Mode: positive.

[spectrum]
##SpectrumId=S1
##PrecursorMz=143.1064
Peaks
83.085|0.026 C6H11+ loss of C2H4O2
84.937|0.027
85.065|0.021 C5H9O+ loss of C3H6O
96.037|0.015
97.070|0.023
97.104|0.063
106.951|0.018
107.089|0.184
113.061|0.024 C6H9O2+ loss of C2H6
125.096|0.385 C8H13O+ loss of H2O
126.100|0.012
131.972|0.012
143.106|1.000 C8H15O2+ (precursor)
ID: Likely formula C8H14O2 ([M+H]+, ion C8H15O2+). This scan alone may not settle the call. Confidence 0.92. RT = 1.3 min.
Ranked candidates for C8H14O2 [M+H]+: gamma-Octanolactone, CCCCC1CCC(=O)O1, p=9%; 3,6-Octanedione, CCC(=O)CCC(=O)CC, p=4%; 6-methylheptane-2,5-dione, CC(=O)CCC(=O)C(C)C, p=3%; 3-methylheptane-2,6-dione, CC(=O)CCC(C)C(C)=O, p=3%; 2,5-Octanedione, CCCC(=O)CCC(C)=O, p=3%; other, p=78%

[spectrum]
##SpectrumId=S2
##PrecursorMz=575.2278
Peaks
221.051|0.045
228.171|0.031
232.935|0.024
233.066|0.035
261.010|0.039
261.108|0.305 C13H18NaO4+
262.111|0.053
267.060|0.024
325.111|0.027
333.807|0.020
337.010|0.038
337.105|0.790
338.103|0.126
339.113|0.060
340.231|0.028
340.791|0.033
365.034|0.054
365.060|0.060 C18H14NaO7+
365.135|1.000
366.140|0.259
366.392|0.021
367.147|0.055
389.060|0.027
395.284|0.023
425.235|0.027
445.093|0.025
527.167|0.028
551.157|0.042
573.338|0.031
ID: Likely formula C31H36O9 ([M+Na]+, ion C31H36NaO9+). Confidence 0.77. RT = 1.1 min

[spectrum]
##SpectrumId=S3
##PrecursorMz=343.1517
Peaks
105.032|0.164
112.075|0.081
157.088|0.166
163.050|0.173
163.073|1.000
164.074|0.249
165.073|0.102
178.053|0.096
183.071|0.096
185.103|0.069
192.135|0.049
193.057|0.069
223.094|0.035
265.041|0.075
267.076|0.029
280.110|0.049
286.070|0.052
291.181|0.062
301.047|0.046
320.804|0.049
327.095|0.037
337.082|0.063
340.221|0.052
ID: Best ion formula, uncertain: C20H23O5+. Much of the strong signal is not assigned to this ion. RT = 0.9 min

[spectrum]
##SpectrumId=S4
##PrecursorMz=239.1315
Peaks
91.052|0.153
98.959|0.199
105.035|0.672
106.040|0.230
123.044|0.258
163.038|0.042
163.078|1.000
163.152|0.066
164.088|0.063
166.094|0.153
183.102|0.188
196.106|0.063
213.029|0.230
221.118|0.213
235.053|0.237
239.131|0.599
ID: Formula candidates: C10H23O4S+, score 0.47. RT = 1.5 min

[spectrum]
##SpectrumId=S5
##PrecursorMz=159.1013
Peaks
95.091|0.221
97.060|0.275
114.090|0.172
141.091|1.000 C8H13O2+ loss of H2O
143.001|0.045
ID: Likely formula C8H14O3 ([M+H]+, ion C8H15O3+). Confidence 0.80. RT = 1.6 min.
Ranked candidates for C8H14O3 [M+H]+: 4,4-dimethyl-2,3,8-trioxabicyclo[3.3.1]nonane, CC1(C)OOC2CC1CCO2, p=13%; 1-(1,3-dioxolan-2-yl)cyclopentan-1-ol, OC1(C2OCCO2)CCCC1, p=6%; 3-Oxooctanoic acid, CCCCCC(=O)CC(=O)O, p=5%; other, p=76%

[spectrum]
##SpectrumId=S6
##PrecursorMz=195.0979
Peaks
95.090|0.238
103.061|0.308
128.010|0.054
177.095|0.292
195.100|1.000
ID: Best ion formula, uncertain: C9H16NaO3+. This scan alone may not settle the call. RT = 1.7 min

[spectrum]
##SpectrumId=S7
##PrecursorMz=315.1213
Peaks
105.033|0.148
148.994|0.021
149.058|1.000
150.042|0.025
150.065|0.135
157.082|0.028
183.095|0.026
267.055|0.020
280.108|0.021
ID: Best ion formula, uncertain: C18H19O5+. This scan alone may not settle the call. Much of the strong signal is not assigned to this ion. RT = 1.3 min

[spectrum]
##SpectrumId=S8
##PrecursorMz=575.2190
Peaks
233.019|0.055
233.075|0.297
261.103|0.412
262.104|0.116
280.104|0.072
336.949|0.054
336.993|0.061
337.041|0.080
337.103|0.985
337.207|0.034
338.090|0.239
339.093|0.063
357.232|0.049
365.059|0.086 C18H14NaO7+
365.133|1.000 C20H22NaO5+
365.263|0.080
366.046|0.051
366.078|0.060
366.134|0.435
366.662|0.029
367.123|0.054
368.363|0.032
381.938|0.073
384.112|0.115
387.048|0.051 C20H12NaO7+ loss of C11H24O2
400.071|0.075
407.066|0.103
412.669|0.029
435.048|0.061
505.949|0.026
506.481|0.040
507.601|0.026
507.946|0.043
513.263|0.075
565.960|0.051
ID: Likely formula C31H36O9 ([M+Na]+, ion C31H36NaO9+). Confidence 0.74. RT = 1.2 min

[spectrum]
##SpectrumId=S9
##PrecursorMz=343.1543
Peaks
105.033|0.254 C7H5O+
163.021|0.053
163.077|1.000 C10H11O2+ loss of C10H12O3
164.076|0.131
181.079|0.196
183.101|0.436 C10H15O3+ loss of C10H8O2
184.098|0.063
187.109|0.056
199.047|0.043
225.066|0.027
271.223|0.033
293.033|0.059
306.111|0.023
313.037|0.038
313.195|0.069
ID: Tentatively Di(propylene glycol) dibenzoate, CC(COCC(C)OC(=O)c1ccccc1)OC(=O)c1ccccc1 or a related isomer (C20H22O5, [M+H]+). Confidence 0.61. RT = 1.5 min.
Ranked candidates for C20H22O5 [M+H]+: Di(propylene glycol) dibenzoate, CC(COCC(C)OC(=O)c1ccccc1)OC(=O)c1ccccc1, p=31%; 2-(2-benzoyloxypropoxy)propyl benzoate, CC(COC(=O)c1ccccc1)OCC(C)OC(=O)c1ccccc1, p=20%; 3-(3-benzoyloxypropoxy)propyl benzoate, O=C(OCCCOCCCOC(=O)c1ccccc1)c1ccccc1, p=10%; 3-(2-benzoyloxypropoxy)propyl benzoate, CC(COCCCOC(=O)c1ccccc1)OC(=O)c1ccccc1, p=4%; other, p=35%

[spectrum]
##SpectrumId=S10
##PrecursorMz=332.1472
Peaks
105.034|0.102 C7H5O+
149.060|1.000 C9H9O2+ loss of C9H13NO3
150.066|0.171
150.088|0.045
151.087|0.036
203.066|0.034
204.125|0.049
267.182|0.030
287.140|0.034
304.164|0.034
306.980|0.033
311.042|0.021
315.091|0.048
315.127|0.056
322.085|0.022
ID: Composition C18H22NO5+; not identified further. This scan alone may not settle the call. Confidence 0.96. RT = 0.9 min.
Ranked candidates for C18H18O5 [M+NH4]+: Diethylene glycol dibenzoate, O=C(OCCOCCOC(=O)c1ccccc1)c1ccccc1, p=30%; other, p=70%

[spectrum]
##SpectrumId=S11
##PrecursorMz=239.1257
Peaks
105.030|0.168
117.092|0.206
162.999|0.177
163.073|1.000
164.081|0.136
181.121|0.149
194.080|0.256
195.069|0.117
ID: Composition C13H19O4+; not identified further. This scan alone may not settle the call. Much of the strong signal is not assigned to this ion. RT = 0.9 min

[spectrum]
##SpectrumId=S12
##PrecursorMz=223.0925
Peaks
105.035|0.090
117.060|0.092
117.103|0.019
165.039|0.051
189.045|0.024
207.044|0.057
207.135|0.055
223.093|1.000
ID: Best ion formula, uncertain: C10H16NaO4+. This scan alone may not settle the call. RT = 1.8 min

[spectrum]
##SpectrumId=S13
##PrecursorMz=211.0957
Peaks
95.087|0.034
100.030|0.036
105.031|0.219
121.096|0.052
149.027|0.082
149.058|1.000 C9H9O2+ (piece *CCOC(=O)c1ccccc1)
150.028|0.021
150.068|0.194
162.006|0.042
170.077|0.046
199.036|0.044
ID: [M+H]+ of C11H14O4, probably 2-(2-Hydroxyethoxy)ethyl benzoate, O=C(OCCOCCO)c1ccccc1. Class: Benzene and substituted derivatives. This scan alone may not settle the call. Confidence 0.77. RT = 1.1 min.
Ranked candidates for C11H14O4 [M+H]+: 2-(2-Hydroxyethoxy)ethyl benzoate, O=C(OCCOCCO)c1ccccc1, p=77%; other, p=23%

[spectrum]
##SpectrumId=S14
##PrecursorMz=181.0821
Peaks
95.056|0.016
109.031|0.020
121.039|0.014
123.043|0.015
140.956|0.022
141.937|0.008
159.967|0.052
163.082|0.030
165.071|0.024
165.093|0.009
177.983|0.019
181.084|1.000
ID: Best ion formula, uncertain: C8H14NaO3+. This ion alone may not settle the call. RT = 1.6 min

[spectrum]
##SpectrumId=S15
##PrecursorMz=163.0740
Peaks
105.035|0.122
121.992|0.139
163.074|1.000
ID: Composition C10H11O2+; not identified further. This scan alone may not settle the call. RT = 1.4 min

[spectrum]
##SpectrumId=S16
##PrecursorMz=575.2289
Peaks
121.089|0.092
233.021|0.053
233.083|0.141 C13H13O4+
244.097|0.078
246.751|0.035
259.103|0.079 C8H19O9+
259.211|0.022
261.106|0.738
261.783|0.031
262.107|0.188
295.185|0.042 C15H28NaO4+
304.912|0.071
337.037|0.160
337.102|1.000 C18H18NaO5+
337.331|0.026
338.039|0.042
338.098|0.252
338.670|0.040
339.119|0.054
339.181|0.078
357.040|0.054 C19H10NaO6+
362.002|0.031
364.885|0.054
365.041|0.072
365.077|0.131
365.128|0.858
366.120|0.184
366.148|0.206
367.128|0.074 C23H20NaO3+
374.993|0.040
399.070|0.071
435.095|0.045
492.896|0.057
521.160|0.021
551.095|0.056
561.084|0.074
ID: Likely formula C31H36O9 ([M+Na]+, ion C31H36NaO9+). This scan alone may not settle the call. Confidence 0.70. RT = 1.7 min

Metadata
Source given for the study: environmental samples
Acquired on: maXis
This injection: setting: temperate forest facility; material: soil swab near human cadaver; method: reverse phase C18, positive ESI, maXis II; treatment: cadaver decomposition
Study: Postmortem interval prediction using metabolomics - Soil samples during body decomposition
